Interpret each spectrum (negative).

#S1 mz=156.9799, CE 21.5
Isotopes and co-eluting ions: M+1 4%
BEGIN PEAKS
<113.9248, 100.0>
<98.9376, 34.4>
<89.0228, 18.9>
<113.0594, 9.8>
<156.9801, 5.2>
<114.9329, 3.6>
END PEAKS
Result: Likely inorganic or metal-containing ion. Estimated probability 0.80. Retention time: 33.3 min.

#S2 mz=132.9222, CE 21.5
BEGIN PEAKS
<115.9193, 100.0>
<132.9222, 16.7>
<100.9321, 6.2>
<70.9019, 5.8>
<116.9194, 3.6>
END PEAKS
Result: Likely inorganic or metal-containing ion. A better scan would help confirm this. Estimated probability 0.78. Retention time: 33.3 min.

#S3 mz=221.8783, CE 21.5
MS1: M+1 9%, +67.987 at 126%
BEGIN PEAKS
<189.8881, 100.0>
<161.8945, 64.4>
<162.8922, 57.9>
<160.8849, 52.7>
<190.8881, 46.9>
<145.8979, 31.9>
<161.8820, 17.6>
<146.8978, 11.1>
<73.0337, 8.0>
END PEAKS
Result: Likely inorganic or metal-containing ion. Estimated probability 0.80. Retention time: 33.3 min.

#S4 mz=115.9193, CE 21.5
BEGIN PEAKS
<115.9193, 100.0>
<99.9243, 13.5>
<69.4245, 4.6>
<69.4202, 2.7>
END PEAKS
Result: Likely inorganic or metal-containing ion. A better scan would help confirm this. Estimated probability 0.78. Retention time: 33.4 min.

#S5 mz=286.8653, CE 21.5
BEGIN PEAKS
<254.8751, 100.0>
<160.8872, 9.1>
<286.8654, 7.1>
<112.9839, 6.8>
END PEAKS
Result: Likely inorganic or metal-containing ion. A better scan would help confirm this. Estimated probability 0.78. Retention time: 33.3 min.

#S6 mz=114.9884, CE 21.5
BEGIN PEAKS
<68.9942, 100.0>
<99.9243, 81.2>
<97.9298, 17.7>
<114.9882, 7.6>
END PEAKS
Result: Likely inorganic or metal-containing ion. A better scan would help confirm this. Estimated probability 0.78. The spectrum may be mixed. Retention time: 33.4 min.

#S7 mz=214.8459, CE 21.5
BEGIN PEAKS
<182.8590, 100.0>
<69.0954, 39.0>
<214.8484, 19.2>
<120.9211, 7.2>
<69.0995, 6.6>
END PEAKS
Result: Likely inorganic or metal-containing ion. A better scan would help confirm this. Estimated probability 0.78. The spectrum may be mixed. Retention time: 33.4 min.

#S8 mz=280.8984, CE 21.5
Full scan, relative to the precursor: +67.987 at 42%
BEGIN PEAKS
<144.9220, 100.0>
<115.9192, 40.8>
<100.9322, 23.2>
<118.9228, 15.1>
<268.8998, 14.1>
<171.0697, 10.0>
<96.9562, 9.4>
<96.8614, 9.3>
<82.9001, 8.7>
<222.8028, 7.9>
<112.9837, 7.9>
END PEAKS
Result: Likely inorganic or metal-containing ion. Estimated probability 0.80. Retention time: 33.4 min.

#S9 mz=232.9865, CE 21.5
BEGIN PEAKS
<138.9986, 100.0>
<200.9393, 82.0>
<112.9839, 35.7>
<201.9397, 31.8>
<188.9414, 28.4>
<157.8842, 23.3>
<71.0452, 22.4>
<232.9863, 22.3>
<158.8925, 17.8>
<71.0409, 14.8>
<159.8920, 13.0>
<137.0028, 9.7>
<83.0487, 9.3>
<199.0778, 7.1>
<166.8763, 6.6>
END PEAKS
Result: Likely inorganic or metal-containing ion. Estimated probability 0.80. The spectrum may be mixed. Retention time: 33.3 min.

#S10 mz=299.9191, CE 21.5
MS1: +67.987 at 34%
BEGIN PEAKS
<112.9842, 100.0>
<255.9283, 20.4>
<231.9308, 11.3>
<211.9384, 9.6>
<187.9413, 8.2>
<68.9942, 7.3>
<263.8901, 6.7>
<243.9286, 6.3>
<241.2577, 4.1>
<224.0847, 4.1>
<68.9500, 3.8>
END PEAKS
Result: Likely inorganic or metal-containing ion. Estimated probability 0.80. Retention time: 33.4 min.

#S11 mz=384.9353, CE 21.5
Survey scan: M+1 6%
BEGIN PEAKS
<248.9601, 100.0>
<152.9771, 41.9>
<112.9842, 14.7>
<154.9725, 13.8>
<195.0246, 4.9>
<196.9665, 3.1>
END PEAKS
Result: Likely inorganic or metal-containing ion. Estimated probability 0.80. Retention time: 33.4 min.

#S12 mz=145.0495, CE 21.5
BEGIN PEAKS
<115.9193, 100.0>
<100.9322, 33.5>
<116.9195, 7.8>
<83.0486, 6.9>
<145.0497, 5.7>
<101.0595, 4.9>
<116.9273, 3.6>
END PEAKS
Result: Likely inorganic or metal-containing ion. Estimated probability 0.80. The spectrum may be mixed. Retention time: 33.4 min.

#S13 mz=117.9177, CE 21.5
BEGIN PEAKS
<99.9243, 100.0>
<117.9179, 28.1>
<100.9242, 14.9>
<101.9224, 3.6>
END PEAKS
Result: Likely inorganic or metal-containing ion. A better scan would help confirm this. Estimated probability 0.78. The spectrum may be mixed. Retention time: 33.4 min.

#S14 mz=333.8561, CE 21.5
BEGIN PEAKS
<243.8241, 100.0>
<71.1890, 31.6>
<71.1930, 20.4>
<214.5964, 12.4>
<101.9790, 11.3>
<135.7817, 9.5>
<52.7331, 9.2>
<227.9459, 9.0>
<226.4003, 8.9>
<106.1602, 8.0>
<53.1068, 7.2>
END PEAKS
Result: Likely inorganic or metal-containing ion. A better scan would help confirm this. Estimated probability 0.78. Retention time: 33.3 min.

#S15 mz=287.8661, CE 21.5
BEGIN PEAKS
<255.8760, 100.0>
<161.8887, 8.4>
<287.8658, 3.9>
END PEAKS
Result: Likely inorganic or metal-containing ion. A better scan would help confirm this. Estimated probability 0.78. Retention time: 33.4 min.

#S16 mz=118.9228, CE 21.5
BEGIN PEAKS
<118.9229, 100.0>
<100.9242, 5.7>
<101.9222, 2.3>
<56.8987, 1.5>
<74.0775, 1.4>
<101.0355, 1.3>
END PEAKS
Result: Likely inorganic or metal-containing ion. Estimated probability 0.65. The spectrum may be mixed. Retention time: 33.3 min.

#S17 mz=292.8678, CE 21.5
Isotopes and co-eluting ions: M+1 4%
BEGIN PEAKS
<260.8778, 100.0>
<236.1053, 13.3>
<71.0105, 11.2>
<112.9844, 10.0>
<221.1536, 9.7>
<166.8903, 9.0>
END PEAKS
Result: Likely inorganic or metal-containing ion. Estimated probability 0.80. Retention time: 33.3 min.

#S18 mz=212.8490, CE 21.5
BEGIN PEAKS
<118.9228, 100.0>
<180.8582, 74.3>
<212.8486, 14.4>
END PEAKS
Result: Likely inorganic or metal-containing ion. Estimated probability 0.80. The spectrum may be mixed. Retention time: 33.3 min.

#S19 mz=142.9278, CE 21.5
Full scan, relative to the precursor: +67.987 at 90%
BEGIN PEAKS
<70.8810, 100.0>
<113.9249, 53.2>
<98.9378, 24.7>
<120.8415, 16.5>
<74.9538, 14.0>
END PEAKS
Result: Likely inorganic or metal-containing ion. Estimated probability 0.65. Retention time: 33.3 min.

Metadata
Organism: Solanum lycopersicum
Mass spectrometer: Thermo Q Exactive Plus Orbitrap
This injection: treatment: control (no waterlogging); strain: Moneymaker; material: roots; method: C30 reversed phase, negative mode; extract: isopropanol/chloroform/methanol lipid extraction; chromatography: Reversed phase; Thermo Accucore C30 (150 x 2.1mm,2.6um)
Data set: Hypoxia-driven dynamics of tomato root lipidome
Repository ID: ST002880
